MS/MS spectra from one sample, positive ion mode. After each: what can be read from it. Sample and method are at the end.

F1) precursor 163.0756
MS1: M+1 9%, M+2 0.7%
strong (>30%): 115.054 [C9H7+ (loss of CH4O2)] 117.071 [C9H9+ (loss of CH2O2)] 152.062
medium (5-30%): 107.050 [C7H7O+ (loss of C3H4O)] 118.078 128.063 139.054 141.071 151.053
weak (<5%): 150.048
Interpretation: The ion is C10H11O2+. May be an in-source fragment. Retention time: 368 s. Energy setting: 15.

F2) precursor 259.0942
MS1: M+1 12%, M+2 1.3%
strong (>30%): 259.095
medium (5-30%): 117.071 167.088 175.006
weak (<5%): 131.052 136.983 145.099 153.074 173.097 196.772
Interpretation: The ion is C13H16NaO4+. This ion alone may not settle the call. Retention time: 375 s. Energy setting: 15.

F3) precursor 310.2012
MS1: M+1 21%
strong (>30%): 107.050 [C7H7O+] 121.103 137.096 [C9H13O+] 144.103 [C7H14NO2+] 167.087 [C13H11+] 310.199 [C17H28NO4+ (precursor)]
medium (5-30%): 105.071 [C8H9+] 130.050 [C5H8NO3+] 131.086 [C10H11+] 174.213
Interpretation: Ion formula probably C17H28NO4+. Retention time: 379 s. Energy setting: 15.

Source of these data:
MS platform: Waters SYNAPT G2-S
